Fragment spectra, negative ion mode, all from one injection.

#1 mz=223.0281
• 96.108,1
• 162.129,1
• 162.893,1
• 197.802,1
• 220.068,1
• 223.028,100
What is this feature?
Reads as inorganic or metal-containing ion. This scan alone may not settle the call. Elutes at 13.3 min. Collision energy 30.

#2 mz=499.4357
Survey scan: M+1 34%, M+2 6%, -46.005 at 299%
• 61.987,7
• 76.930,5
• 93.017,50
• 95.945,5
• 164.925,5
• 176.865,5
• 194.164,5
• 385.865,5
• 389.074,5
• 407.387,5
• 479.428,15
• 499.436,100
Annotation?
Best ion formula, uncertain: C30H59O5-. This ion alone may not settle the call. Elutes at 13.3 min. Collision energy 30.

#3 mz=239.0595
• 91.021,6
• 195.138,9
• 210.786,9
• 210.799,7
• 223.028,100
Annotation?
Formula candidates: C8H15O6S-, score 0.20; C11H12ClN2O2-, score 0.13. Elutes at 13.3 min. Collision energy 30.

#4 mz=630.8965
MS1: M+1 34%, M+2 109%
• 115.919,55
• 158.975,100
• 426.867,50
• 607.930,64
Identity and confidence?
Reads as inorganic or metal-containing ion. Elutes at 13.4 min. Collision energy 30.

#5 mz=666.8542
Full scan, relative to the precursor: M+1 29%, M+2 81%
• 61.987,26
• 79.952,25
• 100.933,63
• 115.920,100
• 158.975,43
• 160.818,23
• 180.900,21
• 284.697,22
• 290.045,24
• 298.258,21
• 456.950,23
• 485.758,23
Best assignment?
Reads as inorganic or metal-containing ion. Elutes at 13.4 min. Collision energy 30.

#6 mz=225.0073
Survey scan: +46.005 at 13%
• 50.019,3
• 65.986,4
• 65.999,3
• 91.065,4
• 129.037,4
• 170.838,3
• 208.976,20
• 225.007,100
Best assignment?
Best ion formula, uncertain: C9H6ClN2O3-. Elutes at 13.4 min. Collision energy 30.
Annotated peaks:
  m/z 65.999 C3NO-
  m/z 225.007 precursor

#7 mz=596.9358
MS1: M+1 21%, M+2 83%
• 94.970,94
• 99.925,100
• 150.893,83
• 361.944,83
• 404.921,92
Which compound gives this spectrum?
Reads as inorganic or metal-containing ion. Elutes at 13.4 min. Collision energy 30.

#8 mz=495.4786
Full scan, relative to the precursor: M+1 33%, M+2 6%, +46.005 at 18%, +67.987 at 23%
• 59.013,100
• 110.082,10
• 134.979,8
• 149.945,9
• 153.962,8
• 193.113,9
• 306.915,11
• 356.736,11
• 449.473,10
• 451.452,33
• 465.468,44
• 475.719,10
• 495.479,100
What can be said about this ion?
Mass differences fit CH2O to 465.468, CH2O2 to 449.473. Elutes at 13.4 min. Collision energy 30.

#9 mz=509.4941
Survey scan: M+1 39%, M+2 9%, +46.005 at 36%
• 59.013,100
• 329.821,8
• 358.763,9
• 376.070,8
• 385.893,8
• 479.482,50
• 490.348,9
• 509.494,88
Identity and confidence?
Best ion formula, uncertain: C33H65O3-. This scan alone may not settle the call. Elutes at 13.4 min. Collision energy 30.

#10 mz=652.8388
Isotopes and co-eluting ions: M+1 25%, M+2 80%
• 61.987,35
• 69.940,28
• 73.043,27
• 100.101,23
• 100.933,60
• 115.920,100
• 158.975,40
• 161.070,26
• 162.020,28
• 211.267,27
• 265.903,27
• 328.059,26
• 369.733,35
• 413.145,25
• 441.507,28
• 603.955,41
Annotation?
Reads as inorganic or metal-containing ion. Elutes at 13.4 min. Collision energy 30.

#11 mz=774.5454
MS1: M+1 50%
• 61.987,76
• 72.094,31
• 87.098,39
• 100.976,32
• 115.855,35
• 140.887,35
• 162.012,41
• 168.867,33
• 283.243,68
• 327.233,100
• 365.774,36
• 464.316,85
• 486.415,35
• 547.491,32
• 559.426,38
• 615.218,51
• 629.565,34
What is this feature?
Best ion formula, uncertain: C45H77NO7P-. Elutes at 13.4 min. Collision energy 30.

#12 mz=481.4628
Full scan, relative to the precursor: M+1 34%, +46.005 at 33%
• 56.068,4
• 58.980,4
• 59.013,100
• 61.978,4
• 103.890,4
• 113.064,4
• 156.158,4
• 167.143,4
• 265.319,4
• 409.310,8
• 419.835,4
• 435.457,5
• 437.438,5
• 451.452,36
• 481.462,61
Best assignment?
The ion is C31H61O3-. Elutes at 13.4 min. Collision energy 30.

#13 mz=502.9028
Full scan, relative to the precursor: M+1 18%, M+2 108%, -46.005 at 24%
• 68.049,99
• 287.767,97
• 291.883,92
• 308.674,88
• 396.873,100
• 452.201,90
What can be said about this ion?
Reads as inorganic or metal-containing ion. Elutes at 13.4 min. Collision energy 30.

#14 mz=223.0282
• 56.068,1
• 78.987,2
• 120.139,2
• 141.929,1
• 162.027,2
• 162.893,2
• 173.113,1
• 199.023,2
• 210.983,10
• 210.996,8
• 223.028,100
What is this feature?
Reads as inorganic or metal-containing ion. This scan alone may not settle the call. Elutes at 13.4 min. Collision energy 30.

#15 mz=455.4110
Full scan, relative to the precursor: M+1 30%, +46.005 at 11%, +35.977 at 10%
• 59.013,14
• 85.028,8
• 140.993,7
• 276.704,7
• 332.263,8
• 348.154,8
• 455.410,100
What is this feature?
Best ion formula, uncertain: C28H55O4-. Elutes at 13.4 min. Collision energy 30.

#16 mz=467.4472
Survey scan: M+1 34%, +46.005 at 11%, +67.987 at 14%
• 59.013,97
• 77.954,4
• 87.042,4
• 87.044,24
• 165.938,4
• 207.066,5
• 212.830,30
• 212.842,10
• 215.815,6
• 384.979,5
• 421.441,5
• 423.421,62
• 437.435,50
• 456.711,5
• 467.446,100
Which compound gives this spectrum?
The ion is C30H59O3-. Elutes at 13.4 min. Collision energy 30.

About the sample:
Instrument: Thermo Q Exactive HF-X Orbitrap
Preparation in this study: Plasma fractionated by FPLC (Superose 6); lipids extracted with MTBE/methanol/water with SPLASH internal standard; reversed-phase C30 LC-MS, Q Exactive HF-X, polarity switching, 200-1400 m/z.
Sample metadata: run type: pooled QC; method: reversed phase C30, polarity switching; sample source: Plasma VLDL Fraction; sec fraction: QC Pool; material: Blood (plasma)
Data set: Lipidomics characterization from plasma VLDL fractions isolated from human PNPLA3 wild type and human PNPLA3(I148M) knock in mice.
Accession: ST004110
